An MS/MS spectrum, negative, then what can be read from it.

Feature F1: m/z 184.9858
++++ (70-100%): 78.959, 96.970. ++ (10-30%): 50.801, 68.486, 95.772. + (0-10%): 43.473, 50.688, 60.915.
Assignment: Tentatively 2-phosphoglyceric acid, O=C(O)C(CO)OP(=O)(O)O (C3H7O7P, [M-H]-). Observed at 900 s. CE 77.
Assigned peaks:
  m/z 78.959 O3P-
  m/z 96.970 H2O4P- (loss of C3H4O3)
Chance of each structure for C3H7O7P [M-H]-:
  2-phosphoglyceric acid, O=C(O)C(CO)OP(=O)(O)O 0.58
  3-phosphoglyceric acid, O=C(O)C(O)COP(=O)(O)O 0.25
  phosphono 2,3-dihydroxypropanoate, O=C(OP(=O)(O)O)C(O)CO 0.07
  other 0.10

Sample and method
Source: Escherichia coli
Acquired on: Thermo Orbitrap Exploris 240
Preparation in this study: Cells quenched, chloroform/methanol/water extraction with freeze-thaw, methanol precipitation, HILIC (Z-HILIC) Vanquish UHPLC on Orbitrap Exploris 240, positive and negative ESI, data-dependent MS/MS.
Run details: material: bacterial cell pellet; time: 4 h; strain: clinical isolate; dose: 4x MIC
Project: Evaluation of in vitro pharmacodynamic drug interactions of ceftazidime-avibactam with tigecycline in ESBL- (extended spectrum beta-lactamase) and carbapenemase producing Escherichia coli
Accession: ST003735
